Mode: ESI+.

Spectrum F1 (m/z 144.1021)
large [>30%]: 144.102 [C7H14NO2+ (precursor)]
medium [5-30%]: 84.080 [C5H10N+], 97.075, 128.071 [C6H10NO2+]
small [<5%]: 98.080, 101.978, 102.053, 103.056, 110.047, 119.987
What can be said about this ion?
Tentative composition C7H14NO2+. (p = 0.53). Observed at 0.6 min.

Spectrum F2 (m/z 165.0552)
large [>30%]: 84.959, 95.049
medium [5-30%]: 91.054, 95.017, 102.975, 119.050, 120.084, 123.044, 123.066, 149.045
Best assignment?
Tentative composition C9H9O3+. Some main peaks are unassigned, so the spectrum may be mixed. Observed at 0.9 min.

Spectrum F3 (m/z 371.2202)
large [>30%]: 130.065 [C9H8N+], 155.082 [C7H11N2O2+], 284.141 [C16H18N3O2+], 371.220 [C19H27N6O2+ (precursor)]
medium [5-30%]: 129.100, 153.066 [C7H9N2O2+], 156.086, 170.061, 239.121, 285.145
Annotation?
Tentative composition C19H27N6O2+. (p = 0.65). Observed at 3.4 min.

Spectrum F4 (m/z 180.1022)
large [>30%]: 121.089, 180.102 [C10H14NO2+ (precursor)]
medium [5-30%]: 97.968, 106.064 [C7H8N+], 120.082 [C8H10N+], 122.093
small [<5%]: 133.981
Best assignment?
C10H14NO2+; most likely C10H13NO2 as [M+H]+. No structure assigned. (p = 0.85). Observed at 1.0 min.

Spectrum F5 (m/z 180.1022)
large [>30%]: 121.088, 180.102 [C10H14NO2+ (precursor)]
medium [5-30%]: 97.968, 106.065 [C7H8N+], 113.962, 120.079, 122.092, 134.097 [C9H12N+], 162.090 [C10H12NO+], 163.065
Best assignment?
C10H14NO2+; most likely C10H13NO2 as [M+H]+. No structure assigned. A better scan would help confirm this. (p = 0.82). Observed at 1.0 min.

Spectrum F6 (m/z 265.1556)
large [>30%]: 120.080 [C8H10N+]
medium [5-30%]: 84.079, 93.069 [C7H9+], 103.055 [C8H7+], 121.086, 201.019, 219.030, 247.027
small [<5%]: 145.030, 150.012
Identity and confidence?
[M+H]+ of C14H20N2O3; a weak lead is Phenylalanylvaline, CC(C)C(NC(=O)C(N)Cc1ccccc1)C(=O)O or something close to it. Class: Carboxylic acids and derivatives. (p = 0.65). Observed at 3.3 min.
Ranked candidates for C14H20N2O3 [M+H]+: 65% Phenylalanylvaline, CC(C)C(NC(=O)C(N)Cc1ccccc1)C(=O)O; 35% not listed

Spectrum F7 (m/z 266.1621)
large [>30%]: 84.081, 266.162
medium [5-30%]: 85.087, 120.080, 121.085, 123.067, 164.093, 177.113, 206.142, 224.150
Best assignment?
Neutral losses: C2H2O to 224.150. Small ions: 84.081 C5H10N+. Commonly read as 84.081 (lysine or pipecolate immonium), though other structures fit. Observed at 3.5 min.

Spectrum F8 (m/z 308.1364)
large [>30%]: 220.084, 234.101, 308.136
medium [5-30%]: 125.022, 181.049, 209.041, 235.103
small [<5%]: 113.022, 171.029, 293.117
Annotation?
Unassigned. Observed at 1.0 min.

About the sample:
Organism: Kyphosus vaigiensis
MS platform: maXis
Preparation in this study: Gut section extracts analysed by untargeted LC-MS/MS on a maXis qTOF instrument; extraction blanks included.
Setting: wild-caught
Treatment: wild diet
Material: stomach
Title: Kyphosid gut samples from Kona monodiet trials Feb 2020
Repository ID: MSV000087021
